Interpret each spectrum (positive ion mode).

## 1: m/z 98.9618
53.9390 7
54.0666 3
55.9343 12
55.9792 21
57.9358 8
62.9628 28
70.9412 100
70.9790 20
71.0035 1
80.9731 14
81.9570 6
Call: Reads as inorganic or metal-containing ion. (p = 0.80).

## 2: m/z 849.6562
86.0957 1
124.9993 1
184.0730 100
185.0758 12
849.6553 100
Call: Likely the lipid PC O-42:6 (C50H90NO7P, [M+H]+). What was isolated is the M+1 isotope of that ion. (p = 0.75).

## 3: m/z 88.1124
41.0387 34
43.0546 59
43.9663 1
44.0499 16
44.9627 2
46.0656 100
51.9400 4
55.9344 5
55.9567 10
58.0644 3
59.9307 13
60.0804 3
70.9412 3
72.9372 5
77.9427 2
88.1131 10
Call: Precursor loses C3H6 to 46.0656, C2H7N to 43.0546. Ion C5H14N+, likely [M+H]+ of C5H13N; structure open. Likely class: Organonitrogen compounds. (p = 0.89).
Structure candidates for C5H13N [M+H]+, most likely first: N-ethylpropan-1-amine, CCCNCC, p=0.16; N,N-dimethylpropan-1-amine, CCCN(C)C, p=0.08; N-ethylpropan-2-amine, CCNC(C)C, p=0.04; methanidyl-methyl-propan-2-ylazanium, [CH2-][NH+](C)C(C)C, p=0.03; other, p=0.69

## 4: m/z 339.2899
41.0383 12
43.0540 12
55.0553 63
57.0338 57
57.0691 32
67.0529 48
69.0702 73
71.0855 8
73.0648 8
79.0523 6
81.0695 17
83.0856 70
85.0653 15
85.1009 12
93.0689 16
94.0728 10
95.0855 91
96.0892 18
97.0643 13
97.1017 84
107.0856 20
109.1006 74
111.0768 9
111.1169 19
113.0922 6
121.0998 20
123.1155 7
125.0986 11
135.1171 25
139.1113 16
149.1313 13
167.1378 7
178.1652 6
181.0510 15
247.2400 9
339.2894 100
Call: A weak lead: MG 18:1, C21H40O4, [M+H-H2O]+. (p = 0.53).

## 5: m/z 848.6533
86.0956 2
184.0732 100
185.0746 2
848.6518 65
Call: Ion C50H91NO7P+, likely [M+H]+ of C50H90NO7P; structure open. (p = 0.81).

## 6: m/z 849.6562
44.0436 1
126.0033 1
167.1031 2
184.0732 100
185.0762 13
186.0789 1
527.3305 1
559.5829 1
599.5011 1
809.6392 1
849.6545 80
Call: Likely the lipid PC O-42:6 (C50H90NO7P, [M+H]+). What was isolated is the M+1 isotope of that ion. (p = 0.80).

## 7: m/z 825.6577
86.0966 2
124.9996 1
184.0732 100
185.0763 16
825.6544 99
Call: Likely the lipid PC O-40:4 (C48H90NO7P, [M+H]+). What was isolated is the M+1 isotope of that ion. (p = 0.85).

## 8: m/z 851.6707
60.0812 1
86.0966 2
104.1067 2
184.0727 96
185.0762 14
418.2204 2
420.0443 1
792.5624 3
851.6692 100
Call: Likely the lipid PC O-42:5 (C50H92NO7P, [M+H]+). What was isolated is the M+1 isotope of that ion. (p = 0.71).

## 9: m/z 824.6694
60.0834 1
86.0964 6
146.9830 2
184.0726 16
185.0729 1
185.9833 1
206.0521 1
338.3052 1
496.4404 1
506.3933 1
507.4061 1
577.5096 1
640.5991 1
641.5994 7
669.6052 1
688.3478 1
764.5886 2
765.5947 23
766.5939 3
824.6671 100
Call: Precursor loses C3H9N to 765.5947. By mass alone: 86.0964 C5H12N+. No confident formula. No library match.

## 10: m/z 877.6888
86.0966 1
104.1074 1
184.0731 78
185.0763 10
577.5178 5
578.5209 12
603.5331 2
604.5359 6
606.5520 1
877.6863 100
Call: Likely the lipid PC O-44:6 (C52H94NO7P, [M+H]+). What was isolated is the M+1 isotope of that ion. (p = 0.78).

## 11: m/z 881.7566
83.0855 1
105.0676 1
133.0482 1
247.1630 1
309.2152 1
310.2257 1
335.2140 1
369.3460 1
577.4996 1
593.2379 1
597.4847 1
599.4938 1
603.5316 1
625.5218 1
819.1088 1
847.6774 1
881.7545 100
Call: Ion formula probably C55H102NaO6+. The call may need more than this one scan.

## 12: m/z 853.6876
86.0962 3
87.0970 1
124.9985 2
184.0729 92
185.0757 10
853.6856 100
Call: Likely the lipid PC O-42:4 (C50H94NO7P, [M+H]+). What was isolated is the M+1 isotope of that ion. (p = 0.81).

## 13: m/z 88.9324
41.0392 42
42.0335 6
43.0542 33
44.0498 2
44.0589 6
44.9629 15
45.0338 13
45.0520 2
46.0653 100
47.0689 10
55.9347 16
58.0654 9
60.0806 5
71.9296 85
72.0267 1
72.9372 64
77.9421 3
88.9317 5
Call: Likely iron adduct ion: FeHO2+. (p = 0.97).

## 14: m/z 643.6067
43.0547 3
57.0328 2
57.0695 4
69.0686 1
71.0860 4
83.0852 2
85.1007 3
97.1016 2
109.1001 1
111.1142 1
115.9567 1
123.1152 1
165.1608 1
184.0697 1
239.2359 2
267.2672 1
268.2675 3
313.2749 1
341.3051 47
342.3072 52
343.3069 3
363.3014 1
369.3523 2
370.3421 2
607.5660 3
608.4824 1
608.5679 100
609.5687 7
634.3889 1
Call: Precursor loses H2O + NH3 to 608.5679. Composition C39H80NO5+; not identified further. What was isolated is the M+1 isotope of that ion.

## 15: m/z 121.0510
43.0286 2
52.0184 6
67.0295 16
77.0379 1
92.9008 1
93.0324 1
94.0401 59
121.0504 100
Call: Precursor loses HCN to 94.0401. [M+H]+ of C5H4N4, probably Purine, c1ncc2nc[nH]c2n1. (p = 0.86).
Structure candidates for C5H4N4 [M+H]+, most likely first: Purine, c1ncc2nc[nH]c2n1, p=0.86; other, p=0.14

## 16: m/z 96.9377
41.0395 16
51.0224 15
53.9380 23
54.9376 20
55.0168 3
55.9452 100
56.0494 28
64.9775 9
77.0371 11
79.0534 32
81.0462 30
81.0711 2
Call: No confident formula. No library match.

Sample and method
Source: Homo sapiens
Instrument: 6545 Q-TOF LC/MS
Dose: 15 uL injection
Data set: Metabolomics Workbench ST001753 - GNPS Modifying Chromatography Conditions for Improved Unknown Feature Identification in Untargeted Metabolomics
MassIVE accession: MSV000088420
